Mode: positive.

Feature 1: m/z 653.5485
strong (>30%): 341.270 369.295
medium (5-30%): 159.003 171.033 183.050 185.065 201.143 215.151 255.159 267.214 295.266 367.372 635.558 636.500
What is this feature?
Composition C43H73O4+; not identified further. A better scan would help confirm this. RT 51.6 min.

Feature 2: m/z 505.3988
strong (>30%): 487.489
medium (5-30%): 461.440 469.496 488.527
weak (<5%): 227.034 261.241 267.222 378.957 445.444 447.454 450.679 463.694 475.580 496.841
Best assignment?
Ion formula probably C30H53N2O4+. A better scan would help confirm this. RT 51.6 min.

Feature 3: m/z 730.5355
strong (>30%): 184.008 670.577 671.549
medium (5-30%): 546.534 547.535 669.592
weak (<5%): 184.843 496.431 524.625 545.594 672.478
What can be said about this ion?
Ion formula probably C40H77NO8P+. A better scan would help confirm this. RT 51.5 min.

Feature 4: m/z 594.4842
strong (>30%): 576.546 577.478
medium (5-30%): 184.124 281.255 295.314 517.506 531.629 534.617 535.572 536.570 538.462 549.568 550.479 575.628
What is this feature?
Composition C32H69NO6P+; not identified further. A better scan would help confirm this. RT 50.1 min.

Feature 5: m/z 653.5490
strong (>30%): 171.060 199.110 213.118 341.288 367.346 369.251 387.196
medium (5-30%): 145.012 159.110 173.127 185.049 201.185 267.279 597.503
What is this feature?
Composition C43H73O4+; not identified further. A better scan would help confirm this. RT 50.0 min.

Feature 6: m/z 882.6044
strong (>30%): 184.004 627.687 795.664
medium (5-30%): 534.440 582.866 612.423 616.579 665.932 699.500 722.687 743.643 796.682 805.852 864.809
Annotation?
Ion formula probably C45H89NO13P+. This ion alone may not settle the call. RT 52.3 min.

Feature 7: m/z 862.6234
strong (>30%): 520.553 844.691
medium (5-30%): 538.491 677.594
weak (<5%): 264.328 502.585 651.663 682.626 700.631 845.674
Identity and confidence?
Composition C46H88NO13+; not identified further. A better scan would help confirm this. Some main peaks are unassigned, so the spectrum may be mixed. RT 50.7 min.

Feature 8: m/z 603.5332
strong (>30%): 95.085 [C7H11+] 109.101 [C8H13+] 603.534 [C39H71O4+ (precursor)]
medium (5-30%): 97.101 [C7H13+] 107.085 [C8H11+] 111.117 [C8H15+] 121.101 [C9H13+] 123.117 [C9H15+] 135.117 [C10H15+] 137.132 [C10H17+] 149.132 [C11H17+] 265.253 [C18H33O+] 313.273 [C19H37O3+] 341.305 [C21H41O3+]
Annotation?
Ion C39H71O4+, likely [M+H-H2O]+ of C39H72O5; structure open. Likely class: Glycerolipids. Estimated probability 0.90. RT 50.8 min.

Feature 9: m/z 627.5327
strong (>30%): 95.085 [C7H11+] 341.305 [C21H41O3+] 627.534 [C41H71O4+ (precursor)]
medium (5-30%): 91.054 [C7H7+] 93.069 [C7H9+] 97.101 [C7H13+] 105.070 [C8H9+] 109.101 [C8H13+] 119.085 [C9H11+] 121.101 [C9H13+] 123.117 [C9H15+] 133.101 [C10H13+] 203.179 [C15H23+] 395.314 [C24H43O4+]
Annotation?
Ion formula probably C41H71O4+. RT 50.8 min.

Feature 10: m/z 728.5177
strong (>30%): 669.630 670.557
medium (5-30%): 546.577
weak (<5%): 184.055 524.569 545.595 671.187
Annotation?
Composition C38H76NNaO8P+; not identified further. A better scan would help confirm this. Some main peaks are unassigned, so the spectrum may be mixed. RT 51.6 min.

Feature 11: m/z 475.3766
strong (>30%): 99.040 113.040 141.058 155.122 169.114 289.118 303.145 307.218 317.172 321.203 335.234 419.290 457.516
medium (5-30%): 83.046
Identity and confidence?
Composition C30H51O4+; not identified further. A better scan would help confirm this. Some main peaks are unassigned, so the spectrum may be mixed. RT 50.5 min.

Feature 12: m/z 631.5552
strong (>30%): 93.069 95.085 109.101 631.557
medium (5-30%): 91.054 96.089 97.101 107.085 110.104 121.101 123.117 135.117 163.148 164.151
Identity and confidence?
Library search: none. Ranked ion formulas (unconfirmed): C43H71N2O+, score 0.43. Fragments with one fitting formula: 163.148 C12H19+, 135.117 C10H15+, 123.117 C9H15+, 121.101 C9H13+, 109.101 C8H13+, 107.085 C8H11+, 97.101 C7H13+, 95.085 C7H11+, 93.069 C7H9+, 91.054 C7H7+. RT 51.2 min.

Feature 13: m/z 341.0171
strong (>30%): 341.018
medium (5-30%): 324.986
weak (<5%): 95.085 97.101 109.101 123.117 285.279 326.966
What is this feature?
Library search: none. Ranked ion formulas (unconfirmed): C10H15O9P2+, score 0.15. Fragments with one fitting formula: 109.101 C8H13+, 95.085 C7H11+. RT 50.5 min.

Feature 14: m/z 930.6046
strong (>30%): 286.985 469.324 470.373 [C27H53NO3P+] 483.369 [C28H51O6+] 484.366 627.644 [C44H83O+] 872.618
medium (5-30%): 292.318 647.551 [C41H76O3P+] 653.859 692.715 898.790 911.712 912.679
Which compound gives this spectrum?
Ion formula probably C49H89NO13P+. Estimated probability 0.70. RT 50.1 min.

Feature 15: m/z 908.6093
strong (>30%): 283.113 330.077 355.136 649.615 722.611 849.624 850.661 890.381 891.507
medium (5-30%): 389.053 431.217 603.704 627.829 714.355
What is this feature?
Ion formula probably C47H89NO13P+. What was isolated is the M+2 isotope of that ion. RT 51.4 min.

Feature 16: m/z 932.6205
strong (>30%): 746.665 [C47H88NO5+] 872.778
medium (5-30%): 287.114 364.229 383.366 [C28H47+] 550.471 606.626 655.703 705.757 747.704 754.641 827.824 830.552 [C44H81NO11P+] 915.908
Annotation?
Ion formula probably C49H91NO13P+. Estimated probability 0.64. RT 52.4 min.

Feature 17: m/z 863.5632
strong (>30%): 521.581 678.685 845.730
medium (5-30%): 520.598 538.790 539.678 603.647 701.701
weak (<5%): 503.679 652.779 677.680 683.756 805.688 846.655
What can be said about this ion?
Ion formula probably C45H84O13P+. This ion alone may not settle the call. Some main peaks are unassigned, so the spectrum may be mixed. RT 50.6 min.

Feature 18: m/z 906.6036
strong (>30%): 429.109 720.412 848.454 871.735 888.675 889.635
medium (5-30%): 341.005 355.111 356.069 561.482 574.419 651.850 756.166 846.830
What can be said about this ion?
Ion formula probably C47H89NO13P+. A better scan would help confirm this. RT 51.2 min.

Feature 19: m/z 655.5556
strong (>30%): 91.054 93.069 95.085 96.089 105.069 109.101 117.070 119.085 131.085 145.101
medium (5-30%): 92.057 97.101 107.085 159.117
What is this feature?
Ion formula probably C43H73O4+. What was isolated is the M+2 isotope of that ion. Estimated probability 0.50. RT 50.6 min.

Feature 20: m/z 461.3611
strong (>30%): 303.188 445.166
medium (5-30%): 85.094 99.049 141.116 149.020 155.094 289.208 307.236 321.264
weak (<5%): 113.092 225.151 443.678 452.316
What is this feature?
Composition C29H49O4+; not identified further. A better scan would help confirm this. Some main peaks are unassigned, so the spectrum may be mixed. RT 50.4 min.

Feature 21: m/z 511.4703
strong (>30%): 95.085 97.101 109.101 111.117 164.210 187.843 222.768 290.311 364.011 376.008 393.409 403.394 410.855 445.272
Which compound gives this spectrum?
Ion formula probably C32H63O4+. RT 51.3 min.

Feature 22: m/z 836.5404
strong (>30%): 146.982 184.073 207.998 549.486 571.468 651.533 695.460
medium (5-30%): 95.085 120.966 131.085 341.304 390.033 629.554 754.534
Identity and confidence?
Ion formula probably C46H79NO10P+. RT 52.2 min.

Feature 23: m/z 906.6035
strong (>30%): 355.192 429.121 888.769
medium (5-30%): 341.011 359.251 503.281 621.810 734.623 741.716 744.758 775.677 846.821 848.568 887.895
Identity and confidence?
Ion formula probably C47H89NO13P+. A better scan would help confirm this. RT 52.4 min.

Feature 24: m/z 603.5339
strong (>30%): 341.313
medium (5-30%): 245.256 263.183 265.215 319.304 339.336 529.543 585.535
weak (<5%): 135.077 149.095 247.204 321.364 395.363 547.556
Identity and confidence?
Ion formula probably C39H71O4+. RT 52.0 min.

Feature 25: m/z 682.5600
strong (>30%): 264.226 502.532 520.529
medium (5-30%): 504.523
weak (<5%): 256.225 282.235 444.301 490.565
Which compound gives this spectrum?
Ion formula probably C40H76NO7+. A better scan would help confirm this. RT 52.4 min.

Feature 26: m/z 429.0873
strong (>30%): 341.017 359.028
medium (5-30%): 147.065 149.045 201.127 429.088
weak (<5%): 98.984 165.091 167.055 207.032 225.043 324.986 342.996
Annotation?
Likely siloxane background ion. Estimated probability 0.95. RT 50.2 min.

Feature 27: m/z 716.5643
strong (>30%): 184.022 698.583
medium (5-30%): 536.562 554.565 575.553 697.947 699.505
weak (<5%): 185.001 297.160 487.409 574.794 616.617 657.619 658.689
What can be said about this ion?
Ion formula probably C40H78NO9+. A better scan would help confirm this. Some main peaks are unassigned, so the spectrum may be mixed. RT 51.2 min.

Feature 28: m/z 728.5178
strong (>30%): 146.982 [C2H5NaO4P+] 523.471 545.454
medium (5-30%): 184.073 669.446 [C35H67NaO8P+ (loss of C3H9N)]
weak (<5%): 95.085 109.101 123.117 211.206 239.237 413.206 441.238 478.331 728.520 [C38H76NNaO8P+ (precursor)]
What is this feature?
Ion C38H76NNaO8P+, likely [M+Na]+ of C38H76NO8P; structure open. Likely class: Glycerophospholipids. Estimated probability 0.90. RT 52.0 min.

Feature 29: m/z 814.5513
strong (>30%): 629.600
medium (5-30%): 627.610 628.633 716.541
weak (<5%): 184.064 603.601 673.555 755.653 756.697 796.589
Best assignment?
Ion formula probably C44H79NO10P+. What was isolated is the M+2 isotope of that ion. RT 51.4 min.

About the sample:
Species: Homo sapiens
Acquired on: LTQ Orbitrap Velos
Study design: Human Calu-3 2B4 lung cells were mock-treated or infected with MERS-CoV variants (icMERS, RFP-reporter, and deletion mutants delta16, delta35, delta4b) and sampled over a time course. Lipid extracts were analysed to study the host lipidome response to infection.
Sample: treatment: mock infection; method: lipidomics, positive mode; time: 18 hours; material: Calu-3 2B4 cells
Title: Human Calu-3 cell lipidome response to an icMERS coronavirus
